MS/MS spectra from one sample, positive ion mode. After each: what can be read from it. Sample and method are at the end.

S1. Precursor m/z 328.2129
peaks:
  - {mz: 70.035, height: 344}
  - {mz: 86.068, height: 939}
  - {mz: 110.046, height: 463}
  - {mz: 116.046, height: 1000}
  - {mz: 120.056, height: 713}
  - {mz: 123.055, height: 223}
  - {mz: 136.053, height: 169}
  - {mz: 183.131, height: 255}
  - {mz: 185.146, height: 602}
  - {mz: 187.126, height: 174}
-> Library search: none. No confident formula. By mass alone: 123.055 C6H7N2O+. RT = 2.2 min

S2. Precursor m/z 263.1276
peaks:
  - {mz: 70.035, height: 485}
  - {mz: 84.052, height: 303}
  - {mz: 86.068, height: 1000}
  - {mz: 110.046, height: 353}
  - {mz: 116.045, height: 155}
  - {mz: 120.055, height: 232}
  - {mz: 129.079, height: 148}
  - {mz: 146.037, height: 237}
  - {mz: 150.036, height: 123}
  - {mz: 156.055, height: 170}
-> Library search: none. No confident formula. By mass alone: 156.055 C9H6N3+, 120.055 C6H6N3+. RT = 1.3 min

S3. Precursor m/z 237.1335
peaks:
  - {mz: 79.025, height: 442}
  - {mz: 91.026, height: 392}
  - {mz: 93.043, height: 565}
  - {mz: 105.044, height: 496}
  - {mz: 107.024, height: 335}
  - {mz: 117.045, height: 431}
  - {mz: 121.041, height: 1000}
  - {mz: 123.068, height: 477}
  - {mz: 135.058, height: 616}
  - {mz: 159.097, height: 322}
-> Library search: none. No confident formula. RT = 2.4 min

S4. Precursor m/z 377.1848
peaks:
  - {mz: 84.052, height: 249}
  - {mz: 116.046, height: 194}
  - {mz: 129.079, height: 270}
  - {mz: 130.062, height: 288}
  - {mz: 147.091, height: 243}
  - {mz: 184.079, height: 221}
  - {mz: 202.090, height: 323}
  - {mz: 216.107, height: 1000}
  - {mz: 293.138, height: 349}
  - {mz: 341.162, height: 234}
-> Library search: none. No confident formula. Mass differences fit 2 H2O to 341.162. By mass alone: 147.091 C9H11N2+. RT = 0.8 min

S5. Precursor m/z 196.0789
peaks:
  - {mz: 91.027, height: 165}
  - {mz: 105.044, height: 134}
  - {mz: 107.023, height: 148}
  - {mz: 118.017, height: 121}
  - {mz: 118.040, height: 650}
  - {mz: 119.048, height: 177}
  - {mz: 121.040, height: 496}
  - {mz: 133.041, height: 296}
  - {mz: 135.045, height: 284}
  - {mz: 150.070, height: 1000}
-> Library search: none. No confident formula. RT = 0.9 min

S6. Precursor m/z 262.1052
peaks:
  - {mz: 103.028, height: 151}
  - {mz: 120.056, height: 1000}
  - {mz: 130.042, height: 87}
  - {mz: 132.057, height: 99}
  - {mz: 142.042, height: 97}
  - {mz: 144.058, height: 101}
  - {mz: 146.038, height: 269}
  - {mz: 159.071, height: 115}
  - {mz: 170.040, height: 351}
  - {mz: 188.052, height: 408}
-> Tentative composition C10H12N7O2+. A better scan would help confirm this. RT = 1.7 min

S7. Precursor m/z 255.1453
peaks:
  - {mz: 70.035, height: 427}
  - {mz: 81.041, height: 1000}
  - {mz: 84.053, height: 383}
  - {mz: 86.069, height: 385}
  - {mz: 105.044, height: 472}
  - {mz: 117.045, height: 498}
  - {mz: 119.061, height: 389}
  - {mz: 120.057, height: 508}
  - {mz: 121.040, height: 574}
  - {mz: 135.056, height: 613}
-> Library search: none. No confident formula. By mass alone: 119.061 C7H7N2+, 117.045 C7H5N2+, 105.044 C6H5N2+. RT = 2.4 min

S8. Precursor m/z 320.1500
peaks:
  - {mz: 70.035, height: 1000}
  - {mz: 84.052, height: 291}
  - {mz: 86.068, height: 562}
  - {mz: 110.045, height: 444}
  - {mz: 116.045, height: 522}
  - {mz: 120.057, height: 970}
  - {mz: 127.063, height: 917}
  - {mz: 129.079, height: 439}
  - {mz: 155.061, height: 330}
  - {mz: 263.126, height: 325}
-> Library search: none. No confident formula. RT = 2.5 min

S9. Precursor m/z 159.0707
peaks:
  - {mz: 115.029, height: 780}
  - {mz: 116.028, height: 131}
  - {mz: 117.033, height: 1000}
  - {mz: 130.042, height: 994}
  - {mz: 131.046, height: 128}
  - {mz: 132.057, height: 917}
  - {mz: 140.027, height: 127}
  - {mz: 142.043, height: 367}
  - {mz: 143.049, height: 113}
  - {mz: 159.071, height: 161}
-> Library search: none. No confident formula. Mass differences fit NH3 to 142.043. RT = 0.9 min

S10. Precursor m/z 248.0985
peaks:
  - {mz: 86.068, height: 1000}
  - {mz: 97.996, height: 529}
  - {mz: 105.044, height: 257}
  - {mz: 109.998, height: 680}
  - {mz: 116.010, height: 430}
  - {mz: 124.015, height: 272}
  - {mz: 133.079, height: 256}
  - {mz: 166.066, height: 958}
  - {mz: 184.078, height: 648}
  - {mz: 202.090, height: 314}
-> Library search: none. No confident formula. By mass alone: 105.044 C6H5N2+. RT = 2.5 min

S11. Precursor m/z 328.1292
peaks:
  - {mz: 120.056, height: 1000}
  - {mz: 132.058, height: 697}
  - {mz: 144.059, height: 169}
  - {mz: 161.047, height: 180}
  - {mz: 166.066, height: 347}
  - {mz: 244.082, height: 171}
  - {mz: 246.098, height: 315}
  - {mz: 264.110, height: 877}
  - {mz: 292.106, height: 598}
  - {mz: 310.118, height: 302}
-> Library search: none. No confident formula. Mass differences fit H2O to 310.118. By mass alone: 166.066 C12H8N+. RT = 0.6 min

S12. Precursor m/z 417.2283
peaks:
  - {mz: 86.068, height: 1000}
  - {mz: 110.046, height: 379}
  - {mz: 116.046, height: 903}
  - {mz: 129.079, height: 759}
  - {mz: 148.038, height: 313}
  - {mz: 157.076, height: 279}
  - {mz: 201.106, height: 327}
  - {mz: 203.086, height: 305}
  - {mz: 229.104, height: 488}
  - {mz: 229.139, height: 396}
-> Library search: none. No confident formula. By mass alone: 157.076 C10H9N2+. RT = 2.1 min

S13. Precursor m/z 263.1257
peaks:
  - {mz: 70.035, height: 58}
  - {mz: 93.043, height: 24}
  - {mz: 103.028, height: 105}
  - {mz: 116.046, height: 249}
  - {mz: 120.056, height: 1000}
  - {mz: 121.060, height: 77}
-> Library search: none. No confident formula. RT = 2.2 min

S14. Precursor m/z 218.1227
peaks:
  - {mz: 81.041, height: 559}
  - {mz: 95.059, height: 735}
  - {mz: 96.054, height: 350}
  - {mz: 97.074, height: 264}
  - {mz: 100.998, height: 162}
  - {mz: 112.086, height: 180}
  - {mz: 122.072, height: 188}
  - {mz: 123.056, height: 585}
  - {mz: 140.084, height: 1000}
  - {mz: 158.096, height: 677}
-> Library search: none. No confident formula. RT = 1.2 min

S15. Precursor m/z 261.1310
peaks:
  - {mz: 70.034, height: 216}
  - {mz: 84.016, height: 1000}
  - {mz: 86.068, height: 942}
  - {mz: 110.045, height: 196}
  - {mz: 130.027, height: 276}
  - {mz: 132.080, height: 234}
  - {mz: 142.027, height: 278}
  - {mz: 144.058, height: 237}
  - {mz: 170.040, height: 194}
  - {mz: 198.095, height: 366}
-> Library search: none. No confident formula. By mass alone: 132.080 C9H10N+. RT = 1.1 min

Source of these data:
Sample origin: Polyporus leptocephalus
Acquired on: impact HD
Material: mushroom fruiting body tissue
Setting: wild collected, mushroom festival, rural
Extract: methanol
Data set: Mount Pisgah Mushrooms 2019 Samples
Accession: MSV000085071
